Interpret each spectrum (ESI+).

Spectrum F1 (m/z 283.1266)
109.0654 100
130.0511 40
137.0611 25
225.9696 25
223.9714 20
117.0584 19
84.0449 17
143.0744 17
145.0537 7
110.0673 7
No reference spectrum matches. Formula: undetermined. Small ions: 130.0511 C5H8NO3+, 84.0449 C4H6NO+. Elutes at 180 s.

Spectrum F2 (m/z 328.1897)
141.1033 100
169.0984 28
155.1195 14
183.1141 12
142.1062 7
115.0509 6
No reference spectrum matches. Candidate ion formulas, none certain: C15H26N3O5+, score 0.09. Small ions: 155.1195 C8H15N2O+. Elutes at 190 s.

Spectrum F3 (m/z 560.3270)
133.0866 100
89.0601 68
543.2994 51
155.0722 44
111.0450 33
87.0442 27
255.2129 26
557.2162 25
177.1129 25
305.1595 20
Best ion formula, uncertain: C24H50NO13+. This scan alone may not settle the call. Elutes at 192 s.
Peak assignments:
  87.0442 = C4H7O2+
  89.0601 = C4H9O2+
  111.0450 = C6H7O2+
  133.0866 = C6H13O3+
  155.0722 = C8H11O3+
  177.1129 = C8H17O4+
  255.2129 = C19H27+
  305.1595 = C14H25O7+

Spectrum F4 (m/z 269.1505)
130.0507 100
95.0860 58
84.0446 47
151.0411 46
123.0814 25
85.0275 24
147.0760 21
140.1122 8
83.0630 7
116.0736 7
Likely formula C13H20N2O4 ([M+H]+, ion C13H21N2O4+). Likely class: Carboxylic acids and derivatives. Elutes at 193 s.
Peak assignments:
  84.0446 = C4H6NO+
  95.0860 = C7H11+
  123.0814 = C8H11O+
  130.0507 = C5H8NO3+

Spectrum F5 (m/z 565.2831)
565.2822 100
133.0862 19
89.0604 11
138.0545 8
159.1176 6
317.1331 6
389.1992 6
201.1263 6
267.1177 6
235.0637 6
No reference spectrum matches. Formula: undetermined. Small ions: 159.1176 C12H15+, 89.0604 C4H9O2+. Elutes at 194 s.

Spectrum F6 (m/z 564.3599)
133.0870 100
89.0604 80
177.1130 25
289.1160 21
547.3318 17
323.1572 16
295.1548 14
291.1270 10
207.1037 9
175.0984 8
Likely dodecaethylene glycol, OCCOCCOCCOCCOCCOCCOCCOCCOCCOCCOCCOCCO (C24H50O13, [M+NH4]+). Likely class: Organooxygen compounds. Elutes at 200 s.
Peak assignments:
  89.0604 = C4H9O2+ (piece *CCOCCO)
  133.0870 = C6H13O3+ (piece *CCOCCOCCO)
  175.0984 = C8H15O4+
  177.1130 = C8H17O4+ (piece *CCOCCOCCOCCO)
  207.1037 = C12H15O3+
  289.1160 = C9H21O10+
  295.1548 = C16H23O5+
Structure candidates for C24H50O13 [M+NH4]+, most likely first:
  dodecaethylene glycol, OCCOCCOCCOCCOCCOCCOCCOCCOCCOCCOCCOCCO (0.82)
  other (0.18)

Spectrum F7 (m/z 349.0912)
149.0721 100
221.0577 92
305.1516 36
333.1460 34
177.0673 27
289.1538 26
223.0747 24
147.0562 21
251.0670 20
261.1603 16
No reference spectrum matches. Formula: undetermined. Elutes at 203 s.

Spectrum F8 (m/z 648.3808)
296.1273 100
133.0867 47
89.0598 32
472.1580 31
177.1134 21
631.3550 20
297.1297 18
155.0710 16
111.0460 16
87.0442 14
Likely formula C28H54O15 ([M+NH4]+, ion C28H58NO15+). This scan alone may not settle the call. Elutes at 203 s.
Peak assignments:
  87.0442 = C4H7O2+
  89.0598 = C4H9O2+
  133.0867 = C6H13O3+
  155.0710 = C8H11O3+
  177.1134 = C8H17O4+
  296.1273 = C15H20O6+•
  631.3550 = C28H55O15+
Structure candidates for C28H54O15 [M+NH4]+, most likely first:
  OCCOCCOCCOCCOCCOCCOC1COC2C(OCCOCCOCCOCCOCCO)COC12 (in silico) (0.10)
  other (0.90)

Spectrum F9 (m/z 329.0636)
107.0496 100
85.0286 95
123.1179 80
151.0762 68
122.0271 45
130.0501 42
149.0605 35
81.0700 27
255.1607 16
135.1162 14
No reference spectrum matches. Candidate ion formulas, none certain: C13H17N2O4S2+, score 0.20. Small ions: 130.0501 C5H8NO3+, 123.1179 C9H15+, 85.0286 C4H5O2+, 81.0700 C6H9+. Elutes at 207 s.

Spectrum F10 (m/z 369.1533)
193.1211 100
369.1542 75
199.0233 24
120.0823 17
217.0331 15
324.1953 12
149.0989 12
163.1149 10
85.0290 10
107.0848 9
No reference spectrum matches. Formula: undetermined. Neutral losses: C6H8O6 to 193.1211. Small ions: 120.0823 C8H10N+, 85.0290 C4H5O2+. Elutes at 215 s.

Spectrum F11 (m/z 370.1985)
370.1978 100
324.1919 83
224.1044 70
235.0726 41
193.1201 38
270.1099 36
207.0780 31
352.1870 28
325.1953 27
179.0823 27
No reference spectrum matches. Candidate ion formulas, none certain: C17H28N3O6+, score 0.65. If right, neutral C17H27N3O6, [M+H]+. If C17H28N3O6+: fragment formulas: 352.1870 C17H26N3O5+, 324.1919 C16H26N3O4+, 270.1099 C11H16N3O5+, 224.1044 C10H14N3O3+, 207.0780 C10H11N2O3+, 193.1201 C7H17N2O4+, 179.0823 C9H11N2O2+. Neutral losses: H2O to 352.1870, CH2O2 to 324.1919. Elutes at 216 s.

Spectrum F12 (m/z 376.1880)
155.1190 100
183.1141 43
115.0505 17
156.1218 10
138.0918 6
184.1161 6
Likely formula C19H25N3O5 ([M+H]+, ion C19H26N3O5+). Elutes at 221 s.
Peak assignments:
  115.0505 = C4H7N2O2+
  138.0918 = C8H12NO+
  155.1190 = C8H15N2O+
  183.1141 = C9H15N2O2+

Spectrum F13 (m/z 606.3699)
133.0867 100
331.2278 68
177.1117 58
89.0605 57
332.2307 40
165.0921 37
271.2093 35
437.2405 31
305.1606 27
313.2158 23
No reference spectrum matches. Formula: undetermined. Small ions: 89.0605 C4H9O2+. Elutes at 230 s.

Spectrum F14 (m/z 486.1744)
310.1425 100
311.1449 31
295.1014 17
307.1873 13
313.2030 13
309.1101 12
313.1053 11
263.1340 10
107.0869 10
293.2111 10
Likely formula C23H29NO9 ([M+Na]+, ion C23H29NNaO9+). Another ion of the same compound would help confirm this. Elutes at 243 s.
Peak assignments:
  107.0869 = C8H11+
  295.1014 = C9H20NaO9+
  309.1101 = C17H18NaO4+
  310.1425 = C17H21NNaO3+
  313.1053 = C16H18NaO5+

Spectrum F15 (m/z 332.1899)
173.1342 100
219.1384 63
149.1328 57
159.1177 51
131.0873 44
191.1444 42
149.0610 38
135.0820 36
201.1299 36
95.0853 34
Best ion formula, uncertain: C16H30NO4S+. This scan alone may not settle the call. Elutes at 245 s.
Peak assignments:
  95.0853 = C7H11+
  131.0873 = C10H11+
  135.0820 = C9H11O+
  149.0610 = C9H9O2+
  149.1328 = C11H17+
  159.1177 = C12H15+
  173.1342 = C13H17+
  191.1444 = C13H19O+
  201.1299 = C14H17O+
  219.1384 = C14H19O2+

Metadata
Source: Homo sapiens
MS platform: maXis
Material: urine
Treatment: before probiotic supplement
Clinical group: pregnant
Method: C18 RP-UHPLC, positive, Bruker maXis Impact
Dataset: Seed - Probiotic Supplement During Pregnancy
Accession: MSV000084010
